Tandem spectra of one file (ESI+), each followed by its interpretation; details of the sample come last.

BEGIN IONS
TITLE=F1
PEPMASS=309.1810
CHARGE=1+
55.055 13 C4H7+
67.055 2
71.086 10 C5H11+
81.070 2
83.086 41 C6H11+
95.086 2
99.081 6 C6H11O+
109.065 2
121.039 1
126.091 100 C7H12NO+
127.095 3
138.091 3
139.050 12 C6H7N2O2+
151.076 5 C9H11O2+
166.086 33 C9H12NO2+
184.097 2
203.090 2
219.138 2
291.134 6
291.170 56 C16H23N2O3+ (H2O lost)
292.175 4
309.179 9 precursor
END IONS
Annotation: Ion formula probably C16H25N2O4+. The call may need more than this one scan. (p = 0.64). Retention 3.1 min.

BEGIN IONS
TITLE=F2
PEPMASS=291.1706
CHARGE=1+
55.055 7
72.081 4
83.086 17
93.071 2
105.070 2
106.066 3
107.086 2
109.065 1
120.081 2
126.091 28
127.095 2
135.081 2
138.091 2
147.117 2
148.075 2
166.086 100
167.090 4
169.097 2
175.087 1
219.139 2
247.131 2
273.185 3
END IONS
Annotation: Fragments with one fitting formula: 126.091 C7H12NO+, 83.086 C6H11+. Ranked ion formulas (unconfirmed): C16H23N2O3+ 0.32. Retention 3.1 min.

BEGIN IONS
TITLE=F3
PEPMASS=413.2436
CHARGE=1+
70.066 3
107.050 17 C7H7O+
107.087 2
109.101 2
119.085 2
122.096 18 C8H12N+
126.091 3
157.101 2
164.107 8 C10H14NO+
180.102 2
182.118 100 C10H16NO2+
183.121 4
217.052 2
247.180 19 C15H23N2O+
251.178 2
288.160 4
289.191 7 C17H25N2O2+
307.201 51 C17H27N2O3+
308.206 6
377.286 3
395.299 2
413.250 18
END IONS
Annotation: Ion formula probably C24H33N2O4+. (p = 0.79). Retention 3.1 min.

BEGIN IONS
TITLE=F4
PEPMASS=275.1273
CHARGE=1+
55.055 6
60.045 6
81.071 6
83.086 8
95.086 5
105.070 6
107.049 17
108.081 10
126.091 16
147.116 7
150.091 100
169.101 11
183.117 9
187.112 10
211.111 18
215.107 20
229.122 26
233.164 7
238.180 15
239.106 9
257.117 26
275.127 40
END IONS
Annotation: Ion formula probably C16H19O4+. Retention 3.1 min.

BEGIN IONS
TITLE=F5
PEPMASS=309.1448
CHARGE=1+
55.055 9 C4H7+
67.055 1
71.086 25 C5H11+
81.070 3 C6H9+
83.086 21 C6H11+
99.081 13 C6H11O+
107.086 1
109.065 2
121.040 3 C6H5N2O+
126.091 58 C7H12NO+
138.091 2
139.050 26 C6H7N2O2+
151.075 3 C9H11O2+
164.071 2
165.074 2
166.086 18 C9H12NO2+
265.154 2
273.124 1
291.134 11 C15H19N2O4+ (H2O lost)
291.171 27
292.174 2
309.145 100 precursor
END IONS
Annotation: Ion C15H21N2O5+, likely [M+H]+ of C15H20N2O5; structure open. This scan alone may not settle the call. (p = 0.88). Retention 3.1 min.

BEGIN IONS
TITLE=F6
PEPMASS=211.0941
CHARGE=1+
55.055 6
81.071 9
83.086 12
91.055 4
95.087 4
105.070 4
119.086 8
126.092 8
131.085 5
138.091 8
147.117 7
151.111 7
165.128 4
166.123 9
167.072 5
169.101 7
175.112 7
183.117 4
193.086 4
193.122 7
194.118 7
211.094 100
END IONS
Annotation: Ion formula probably C9H16NaO4+. This scan alone may not settle the call. Retention 3.2 min.

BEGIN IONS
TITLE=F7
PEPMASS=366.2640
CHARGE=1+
74.061 3 C3H8NO+
81.070 3 C6H9+
82.066 3 C5H8N+
84.081 4 C5H10N+
91.055 8 C7H7+
95.086 4 C7H11+
105.070 10 C8H9+
107.086 4 C8H11+
117.070 3 C9H9+
119.086 3 C9H11+
138.055 3 C7H8NO2+
143.085 4 C11H11+
182.118 3 C10H16NO2+
226.181 3 C13H24NO2+
244.190 12
260.199 3
312.234 13 C21H30NO+ (3 H2O lost)
330.209 4
330.242 13
348.253 17 C21H34NO3+ (H2O lost)
349.163 2
366.264 100 precursor
END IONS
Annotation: Ion C21H36NO4+, likely [M+H]+ of C21H35NO4; structure open. (p = 0.88). Retention 3.2 min.

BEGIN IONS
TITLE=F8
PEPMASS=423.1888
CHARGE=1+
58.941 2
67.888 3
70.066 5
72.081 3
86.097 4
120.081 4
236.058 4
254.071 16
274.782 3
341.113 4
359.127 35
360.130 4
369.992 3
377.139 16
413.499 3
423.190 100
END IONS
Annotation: Ion formula probably C22H28N2NaO5+. This ion alone may not settle the call. Retention 3.1 min.

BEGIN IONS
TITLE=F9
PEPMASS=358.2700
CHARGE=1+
70.066 4
86.097 100 C5H12N+
107.049 4 C7H7O+
126.091 6 C7H12NO+
132.102 4
199.180 43 C11H23N2O+
204.064 10
227.175 13 C12H23N2O2+
245.185 9
341.138 5
347.178 4
END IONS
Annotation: Ion C18H36N3O4+, likely [M+H]+ of C18H35N3O4; structure open. (p = 0.97). Retention 3.2 min.
Possible structures for C18H35N3O4 [M+H]+ (probability): Leu-leu-leu, CC(C)CC(N)C(=O)NC(CC(C)C)C(=O)NC(CC(C)C)C(=O)O 15%; Ile-Ile-Ile, CCC(C)C(N)C(=O)NC(C(=O)NC(C(=O)O)C(C)CC)C(C)CC 4%; other 81%

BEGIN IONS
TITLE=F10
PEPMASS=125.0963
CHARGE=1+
55.019 14 C3H3O+ (C5H10 lost)
55.055 81 C4H7+ (C4H6O lost)
55.935 2
56.966 7
57.034 2
59.050 2
67.055 14 C5H7+ (C3H6O lost)
69.034 7 C4H5O+ (C4H8 lost)
69.071 20 C5H9+ (C3H4O lost)
79.055 24 C6H7+ (C2H6O lost)
81.070 43 C6H9+ (C2H4O lost)
82.074 2
83.050 10 C5H7O+ (C3H6 lost)
83.086 13 C6H11+ (C2H2O lost)
84.960 29
91.055 3
97.102 40 C7H13+ (CO lost)
102.971 8
105.070 2
107.086 21 C8H11+ (H2O lost)
120.981 4
125.096 100 precursor
END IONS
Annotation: Ion C8H13O+, likely [M+H]+ of C8H12O; structure open. (p = 0.79). Retention 3.2 min.

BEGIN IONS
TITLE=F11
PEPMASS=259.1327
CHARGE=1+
86.097 6
146.117 2
154.123 4
172.133 1
180.139 1
185.096 2
186.104 100 C13H14O+•
187.108 5
199.112 20 C14H15O+ (C2H4O2 lost)
200.117 2
213.127 3
223.144 9
241.155 5
244.109 11 C15H16O3+•
245.112 1
259.133 46 precursor
END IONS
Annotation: Ion C16H19O3+, likely [M+H]+ of C16H18O3; structure open. (p = 0.81). Retention 3.1 min.

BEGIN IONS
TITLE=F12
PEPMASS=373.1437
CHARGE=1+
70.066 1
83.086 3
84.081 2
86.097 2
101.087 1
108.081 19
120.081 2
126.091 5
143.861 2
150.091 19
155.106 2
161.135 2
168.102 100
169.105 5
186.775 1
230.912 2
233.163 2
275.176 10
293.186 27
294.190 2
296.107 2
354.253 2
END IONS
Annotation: Fragments with one fitting formula: 150.091 C9H12NO+, 126.091 C7H12NO+, 108.081 C7H10N+. Retention 3.1 min.

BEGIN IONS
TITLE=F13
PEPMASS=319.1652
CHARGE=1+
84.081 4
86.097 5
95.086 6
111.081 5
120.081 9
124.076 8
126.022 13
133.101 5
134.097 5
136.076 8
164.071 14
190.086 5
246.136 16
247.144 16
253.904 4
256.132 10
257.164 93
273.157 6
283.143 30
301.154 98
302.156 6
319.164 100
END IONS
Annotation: Neutral losses: H2O to 301.154. Fragments with one fitting formula: 136.076 C8H10NO+, 134.097 C9H12N+, 133.101 C10H13+, 124.076 C7H10NO+, 120.081 C8H10N+, 111.081 C7H11O+, 95.086 C7H11+, 86.097 C5H12N+. Retention 3.1 min.

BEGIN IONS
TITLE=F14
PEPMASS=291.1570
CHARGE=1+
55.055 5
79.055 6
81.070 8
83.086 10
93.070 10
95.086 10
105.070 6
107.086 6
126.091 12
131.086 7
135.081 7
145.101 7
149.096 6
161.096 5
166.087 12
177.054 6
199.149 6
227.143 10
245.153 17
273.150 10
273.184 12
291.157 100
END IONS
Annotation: Neutral losses: CH2O2 to 245.153. Fragments with one fitting formula: 135.081 C9H11O+, 126.091 C7H12NO+, 107.086 C8H11+, 105.070 C8H9+, 95.086 C7H11+, 93.070 C7H9+, 83.086 C6H11+, 81.070 C6H9+, 79.055 C6H7+. Retention 3.2 min.

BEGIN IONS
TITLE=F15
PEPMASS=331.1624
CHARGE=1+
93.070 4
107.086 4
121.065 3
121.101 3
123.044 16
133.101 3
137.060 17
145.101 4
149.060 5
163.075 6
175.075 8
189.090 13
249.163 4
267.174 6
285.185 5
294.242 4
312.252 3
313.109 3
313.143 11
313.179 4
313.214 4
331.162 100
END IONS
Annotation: Fragments with one fitting formula: 145.101 C11H13+, 133.101 C10H13+, 123.044 C7H7O2+, 121.101 C9H13+, 121.065 C8H9O+, 107.086 C8H11+, 93.070 C7H9+. Retention 3.1 min.

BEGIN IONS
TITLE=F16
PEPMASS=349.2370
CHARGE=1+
81.071 20 C6H9+
93.070 17 C7H9+
95.086 16 C7H11+
105.070 11 C8H9+
107.086 22 C8H11+
119.085 15 C9H11+
121.101 12 C9H13+
133.101 18 C10H13+
135.117 10 C10H15+
145.101 19 C11H13+
147.117 24 C11H15+
157.101 10 C12H13+
159.117 19 C12H15+
183.117 11 C14H15+
197.132 10
285.185 17 C19H25O2+ (C2H8O2 lost)
295.206 25 C21H27O+ (3 H2O lost)
303.195 24 C19H27O3+ (C2H6O lost)
313.216 20 C21H29O2+ (2 H2O lost)
331.190 27
331.227 30 C21H31O3+ (H2O lost)
349.238 100 precursor
END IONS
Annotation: Tentatively Alfadolone, CC12CC(=O)C3C(CCC4CC(O)CCC43C)C1CCC2C(=O)CO or a related isomer (C21H32O4, [M+H]+). (p = 0.63). Retention 3.2 min.
Possible structures (probability): Alfadolone, CC12CC(=O)C3C(CCC4CC(O)CCC43C)C1CCC2C(=O)CO as [M+H]+ 46%; CC(=O)C1CCC2C3CCC4CC(O)C(O)CC4(C)C3C(=O)CC12C as [M+H]+ 7%; CC(=O)C1(O)CCC2C3CCC4CC(O)CCC4(C)C3C(=O)CC21C as [M+H]+ 6%; CC12CCC(O)CC1CCC1C2C(O)CC2(C)C1CCC2(O)C(=O)CO as [M+H-H2O]+ 6%; other 35%

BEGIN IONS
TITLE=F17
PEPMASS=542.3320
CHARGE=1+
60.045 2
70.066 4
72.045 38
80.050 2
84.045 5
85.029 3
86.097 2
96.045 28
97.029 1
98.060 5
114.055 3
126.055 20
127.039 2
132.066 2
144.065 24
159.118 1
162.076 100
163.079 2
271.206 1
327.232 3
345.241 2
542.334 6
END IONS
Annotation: Ranked ion formulas (unconfirmed): C28H48NO9+ 0.82. If C28H48NO9+: assigned ions: 162.076 C6H12NO4+, 144.065 C6H10NO3+, 126.055 C6H8NO2+, 98.060 C5H8NO+, 96.045 C5H6NO+, 84.045 C4H6NO+, 72.045 C3H6NO+, 70.066 C4H8N+. Retention 3.1 min.

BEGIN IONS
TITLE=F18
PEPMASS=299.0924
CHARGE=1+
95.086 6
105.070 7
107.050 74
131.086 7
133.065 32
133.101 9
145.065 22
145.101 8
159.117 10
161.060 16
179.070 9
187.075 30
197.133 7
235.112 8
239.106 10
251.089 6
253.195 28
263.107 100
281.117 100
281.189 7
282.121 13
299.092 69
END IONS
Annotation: Reads as calcium adduct ion (CaC14H20O3Na+). (p = 0.54). Retention 3.2 min.

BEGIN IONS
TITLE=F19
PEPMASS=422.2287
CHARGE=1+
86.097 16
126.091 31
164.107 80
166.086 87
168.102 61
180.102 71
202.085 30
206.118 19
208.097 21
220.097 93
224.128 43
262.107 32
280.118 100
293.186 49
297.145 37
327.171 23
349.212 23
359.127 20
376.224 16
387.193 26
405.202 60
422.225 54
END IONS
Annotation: Neutral losses: H2O + NH3 to 387.193, CH2O2 to 376.224, C5H7NO3 to 293.186. Ranked ion formulas (unconfirmed): C21H32N3O6+ 0.88. The first would be C21H31N3O6 as [M+H]+. If C21H32N3O6+: main product ions: 405.202 C21H29N2O6+, 387.193 C21H27N2O5+, 376.224 C20H30N3O4+, 349.212 C19H29N2O4+, 327.171 C19H23N2O3+, 297.145 C14H21N2O5+, 293.186 C16H25N2O3+, 280.118 C14H18NO5+, 262.107 C14H16NO4+, 224.128 C12H18NO3+, 220.097 C12H14NO3+, 208.097 C11H14NO3+, 206.118 C12H16NO2+, 180.102 C10H14NO2+, 168.102 C9H14NO2+, 166.086 C9H12NO2+, 164.107 C10H14NO+, 126.091 C7H12NO+, 86.097 C5H12N+. Retention 3.2 min.

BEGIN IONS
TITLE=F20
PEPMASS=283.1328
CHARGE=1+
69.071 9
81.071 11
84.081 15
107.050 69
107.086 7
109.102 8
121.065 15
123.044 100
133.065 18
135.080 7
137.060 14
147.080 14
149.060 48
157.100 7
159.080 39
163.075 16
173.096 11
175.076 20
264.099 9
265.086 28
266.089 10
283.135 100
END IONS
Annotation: Fragments with one fitting formula: 135.080 C9H11O+, 123.044 C7H7O2+, 121.065 C8H9O+, 109.102 C8H13+, 107.086 C8H11+, 107.050 C7H7O+, 84.081 C5H10N+, 69.071 C5H9+. Retention 3.1 min.

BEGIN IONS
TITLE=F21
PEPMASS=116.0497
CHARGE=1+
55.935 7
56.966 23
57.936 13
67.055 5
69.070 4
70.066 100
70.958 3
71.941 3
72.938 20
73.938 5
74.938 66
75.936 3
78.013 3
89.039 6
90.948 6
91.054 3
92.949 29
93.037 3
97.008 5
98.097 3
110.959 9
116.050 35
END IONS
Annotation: Ion formula probably C8H6N+. May be an in-source fragment. Some main peaks are unassigned, so the spectrum may be mixed. Retention 3.1 min.

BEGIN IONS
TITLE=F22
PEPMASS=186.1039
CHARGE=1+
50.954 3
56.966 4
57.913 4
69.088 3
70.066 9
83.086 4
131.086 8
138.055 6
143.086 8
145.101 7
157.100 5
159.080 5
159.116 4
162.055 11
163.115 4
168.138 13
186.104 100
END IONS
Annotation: Fragments with one fitting formula: 145.101 C11H13+, 143.086 C11H11+, 131.086 C10H11+, 83.086 C6H11+, 70.066 C4H8N+. Possible markers: 70.066 (proline immonium). Retention 3.1 min.

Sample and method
Organism: Rattus norvegicus
Instrument: Q Exactive
Preparation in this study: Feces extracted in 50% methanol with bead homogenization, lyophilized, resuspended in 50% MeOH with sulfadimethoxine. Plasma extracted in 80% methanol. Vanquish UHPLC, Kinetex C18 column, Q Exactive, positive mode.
This injection: method: C18 reverse phase, positive mode, Q Exactive; time: time point 2; material: feces; extract: methanol-water methanol-water (1:1); latitude and longitude as deposited: 42.06 N, 87.67 W; strain: Sprague Dawley; treatment: control diet
Dataset: ONR Primary - Stool and Plasma
